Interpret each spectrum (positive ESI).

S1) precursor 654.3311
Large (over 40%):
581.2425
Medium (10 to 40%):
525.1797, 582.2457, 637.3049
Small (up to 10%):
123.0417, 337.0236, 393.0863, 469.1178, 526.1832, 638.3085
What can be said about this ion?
Ion formula probably C33H54NO8P2+. This spectrum alone may not be enough to confirm it. Confidence 0.60. It comes off at 8.3 min.
Structure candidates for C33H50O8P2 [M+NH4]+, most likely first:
CC(C)(C)c1ccc(OP2(=O)OCC3(CO2)COP(=O)(Oc2ccc(C(C)(C)C)cc2C(C)(C)C)OC3)c(C(C)(C)C)c1 0.30
not listed 0.70
Peak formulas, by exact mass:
525.1797 C25H35O8P2+ (C8H19N lost)
581.2425 C29H43O8P2+ (C4H11N lost)
637.3049 C33H51O8P2+ (NH3 lost)

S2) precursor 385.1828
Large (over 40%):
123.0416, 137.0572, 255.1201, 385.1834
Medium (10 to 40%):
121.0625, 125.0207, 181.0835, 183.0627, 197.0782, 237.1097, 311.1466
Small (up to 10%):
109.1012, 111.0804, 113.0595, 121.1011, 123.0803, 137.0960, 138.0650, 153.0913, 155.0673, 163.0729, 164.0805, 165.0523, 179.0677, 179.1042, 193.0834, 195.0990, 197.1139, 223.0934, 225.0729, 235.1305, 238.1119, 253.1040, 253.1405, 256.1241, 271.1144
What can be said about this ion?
Ion formula probably C17H30NaO8+. Confidence 0.60. It comes off at 8.4 min.
Peak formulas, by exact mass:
109.1012 C8H13+
113.0595 C6H9O2+
121.0625 C6H10NaO+
123.0803 C8H11O+
125.0207 C4H6NaO3+
137.0572 C6H10NaO2+
137.0960 C9H13O+
153.0913 C9H13O2+
165.0523 C7H10NaO3+
179.0677 C8H12NaO3+
179.1042 C9H16NaO2+
181.0835 C8H14NaO3+
183.0627 C7H12NaO4+
195.0990 C9H16NaO3+ (C8H14O5 lost)
197.0782 C8H14NaO4+ (C9H16O4 lost)
223.0934 C10H16NaO4+ (C7H14O4 lost)
237.1097 C11H18NaO4+ (C6H12O4 lost)
253.1040 C11H18NaO5+ (C6H12O3 lost)
255.1201 C11H20NaO5+ (C6H10O3 lost)
271.1144 C11H20NaO6+ (C6H10O2 lost)
311.1466 C14H24NaO6+ (C3H6O2 lost)
385.1834 C17H30NaO8+ precursor

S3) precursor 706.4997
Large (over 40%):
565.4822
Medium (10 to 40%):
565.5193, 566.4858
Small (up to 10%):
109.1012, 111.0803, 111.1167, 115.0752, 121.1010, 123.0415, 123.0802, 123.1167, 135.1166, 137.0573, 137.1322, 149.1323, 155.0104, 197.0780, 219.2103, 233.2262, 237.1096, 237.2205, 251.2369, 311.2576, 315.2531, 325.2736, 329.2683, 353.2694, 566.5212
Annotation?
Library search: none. Tentative formulas, best first: C35H74NNaO9P+ (100% of fragment height). Neutral losses: C2H8NO4P to 565.4822. It comes off at 8.4 min.

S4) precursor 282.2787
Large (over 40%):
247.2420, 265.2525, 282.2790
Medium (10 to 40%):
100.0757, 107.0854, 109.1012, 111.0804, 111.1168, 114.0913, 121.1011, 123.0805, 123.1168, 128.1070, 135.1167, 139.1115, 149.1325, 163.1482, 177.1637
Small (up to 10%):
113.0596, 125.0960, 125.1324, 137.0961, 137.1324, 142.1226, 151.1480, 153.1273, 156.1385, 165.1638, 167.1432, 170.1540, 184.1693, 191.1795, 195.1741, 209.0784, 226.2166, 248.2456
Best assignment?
Tentatively the lipid FA 18:1 amide (C18H35NO, [M+H]+). Confidence 0.52. It comes off at 8.3 min.
Peak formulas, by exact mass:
100.0757 C5H10NO+ (C13H26 lost)
107.0854 C8H11+ (C10H25NO lost)
109.1012 C8H13+ (C10H23NO lost)
111.0804 C7H11O+ (C11H25N lost)
111.1168 C8H15+ (C10H21NO lost)
114.0913 C6H12NO+ (C12H24 lost)
121.1011 C9H13+ (C9H23NO lost)
123.0805 C8H11O+ (C10H25N lost)
123.1168 C9H15+ (C9H21NO lost)
125.0960 C8H13O+ (C10H23N lost)
125.1324 C9H17+ (C9H19NO lost)
128.1070 C7H14NO+ (C11H22 lost)
135.1167 C10H15+ (C8H21NO lost)
137.0961 C9H13O+ (C9H23N lost)
137.1324 C10H17+ (C8H19NO lost)
139.1115 C9H15O+ (C9H21N lost)
142.1226 C8H16NO+ (C10H20 lost)
149.1325 C11H17+ (C7H19NO lost)
151.1480 C11H19+ (C7H17NO lost)
153.1273 C10H17O+ (C8H19N lost)
156.1385 C9H18NO+ (C9H18 lost)
165.1638 C12H21+ (C6H15NO lost)
167.1432 C11H19O+ (C7H17N lost)
170.1540 C10H20NO+ (C8H16 lost)
184.1693 C11H22NO+ (C7H14 lost)
195.1741 C13H23O+ (C5H13N lost)
226.2166 C14H28NO+ (C4H8 lost)
247.2420 C18H31+ (H2O + NH3 lost)
265.2525 C18H33O+ (NH3 lost)
282.2790 C18H36NO+ precursor

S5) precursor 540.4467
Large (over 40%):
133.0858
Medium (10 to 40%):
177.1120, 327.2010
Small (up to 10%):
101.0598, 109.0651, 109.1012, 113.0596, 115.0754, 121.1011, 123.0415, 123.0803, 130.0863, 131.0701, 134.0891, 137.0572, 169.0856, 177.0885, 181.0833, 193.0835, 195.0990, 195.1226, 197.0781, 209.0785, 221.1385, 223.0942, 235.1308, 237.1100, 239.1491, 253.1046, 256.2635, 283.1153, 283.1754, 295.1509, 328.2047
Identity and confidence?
Tentatively CCCCCCCCCCCCCCOCCOCCOCCOCCOCCOCCOCCO or a related isomer (C28H58O8, [M+NH4]+). Likely class: Organooxygen compounds. Confidence 0.50. It comes off at 8.2 min.
Structure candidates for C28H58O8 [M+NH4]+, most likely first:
CCCCCCCCCCCCCCOCCOCCOCCOCCOCCOCCOCCO 0.50
CCCCCCCCCCCCC(C)OCCOCCOCCOCCOCCOCCOCCO (in silico) 0.03
not listed 0.47
Peak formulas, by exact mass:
239.1491 C10H23O6+
283.1754 C12H27O7+
327.2010 C14H31O8+

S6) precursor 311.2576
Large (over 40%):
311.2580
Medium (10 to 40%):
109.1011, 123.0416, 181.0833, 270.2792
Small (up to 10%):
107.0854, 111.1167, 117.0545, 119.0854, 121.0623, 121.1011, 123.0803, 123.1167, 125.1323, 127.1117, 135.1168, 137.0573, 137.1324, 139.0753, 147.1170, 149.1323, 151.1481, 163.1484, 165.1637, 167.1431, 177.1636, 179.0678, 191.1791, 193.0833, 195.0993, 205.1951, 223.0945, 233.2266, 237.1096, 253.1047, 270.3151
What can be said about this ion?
Ion formula probably C19H35O3+. Confidence 0.82. It comes off at 8.2 min.
Structure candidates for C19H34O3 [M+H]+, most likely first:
CC(=O)OC(C)CC1C(C)(O)CCC2C(C)(C)CCCC21C 0.18
CC(CCC1C(C)(O)CCC2C(C)(C)CCCC21C)OC=O 0.14
not listed 0.68
Peak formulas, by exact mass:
107.0854 C8H11+
109.1011 C8H13+
111.1167 C8H15+
117.0545 C5H9O3+ (C14H26 lost)
119.0854 C9H11+ (C10H24O3 lost)
121.1011 C9H13+ (C10H22O3 lost)
123.0803 C8H11O+ (C11H24O2 lost)
123.1167 C9H15+ (C10H20O3 lost)
125.1323 C9H17+ (C10H18O3 lost)
127.1117 C8H15O+ (C11H20O2 lost)
135.1168 C10H15+ (C9H20O3 lost)
137.1324 C10H17+ (C9H18O3 lost)
139.0753 C8H11O2+ (C11H24O lost)
147.1170 C11H15+ (C8H20O3 lost)
149.1323 C11H17+ (C8H18O3 lost)
151.1481 C11H19+ (C8H16O3 lost)
163.1484 C12H19+ (C7H16O3 lost)
165.1637 C12H21+ (C7H14O3 lost)
167.1431 C11H19O+ (C8H16O2 lost)
177.1636 C13H21+ (C6H14O3 lost)
191.1791 C14H23+ (C5H12O3 lost)
205.1951 C15H25+ (C4H10O3 lost)
233.2266 C17H29+ (C2H6O3 lost)
311.2580 C19H35O3+ precursor

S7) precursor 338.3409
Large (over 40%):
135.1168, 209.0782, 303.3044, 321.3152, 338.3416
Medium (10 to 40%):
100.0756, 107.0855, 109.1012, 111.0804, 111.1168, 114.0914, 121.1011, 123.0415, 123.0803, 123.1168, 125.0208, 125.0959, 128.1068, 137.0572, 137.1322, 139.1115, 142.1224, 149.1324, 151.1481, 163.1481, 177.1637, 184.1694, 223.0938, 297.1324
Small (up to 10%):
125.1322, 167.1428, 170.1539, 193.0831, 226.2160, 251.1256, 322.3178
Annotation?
Tentatively the lipid FA 22:1 amide (C22H43NO, [M+H]+). Confidence 0.59. It comes off at 8.4 min.
Peak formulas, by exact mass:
100.0756 C5H10NO+
107.0855 C8H11+
109.1012 C8H13+
111.0804 C7H11O+
111.1168 C8H15+
114.0914 C6H12NO+
121.1011 C9H13+
123.0803 C8H11O+
123.1168 C9H15+
125.0959 C8H13O+
125.1322 C9H17+
128.1068 C7H14NO+
135.1168 C10H15+
137.1322 C10H17+
139.1115 C9H15O+ (C13H29N lost)
142.1224 C8H16NO+ (C14H28 lost)
149.1324 C11H17+ (C11H27NO lost)
151.1481 C11H19+ (C11H25NO lost)
163.1481 C12H19+ (C10H25NO lost)
167.1428 C11H19O+ (C11H25N lost)
170.1539 C10H20NO+ (C12H24 lost)
177.1637 C13H21+ (C9H23NO lost)
184.1694 C11H22NO+ (C11H22 lost)
226.2160 C14H28NO+ (C8H16 lost)
303.3044 C22H39+ (H2O + NH3 lost)
321.3152 C22H41O+ (NH3 lost)
338.3416 C22H44NO+ precursor

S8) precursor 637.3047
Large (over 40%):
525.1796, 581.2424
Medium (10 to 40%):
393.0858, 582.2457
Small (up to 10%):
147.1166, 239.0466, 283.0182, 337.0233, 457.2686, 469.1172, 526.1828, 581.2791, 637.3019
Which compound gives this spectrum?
Ion formula probably C33H51O8P2+. Confidence 0.58. It comes off at 8.3 min.
Structure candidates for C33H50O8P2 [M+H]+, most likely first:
CC(C)(C)c1ccc(OP2(=O)OCC3(CO2)COP(=O)(Oc2ccc(C(C)(C)C)cc2C(C)(C)C)OC3)c(C(C)(C)C)c1 0.47
not listed 0.53
Peak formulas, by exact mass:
337.0233 C11H15O8P2+
393.0858 C15H23O8P2+
469.1172 C21H27O8P2+ (C12H24 lost)
525.1796 C25H35O8P2+ (C8H16 lost)
581.2424 C29H43O8P2+ (C4H8 lost)
637.3019 C33H51O8P2+ precursor

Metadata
Source: Streptomyces sp.
Mass spectrometer: Q Exactive
Method: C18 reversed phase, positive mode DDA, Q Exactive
Medium: ISP-2 agar
Extract: methanol
Time: 14 days
Material: culture extract
Dataset: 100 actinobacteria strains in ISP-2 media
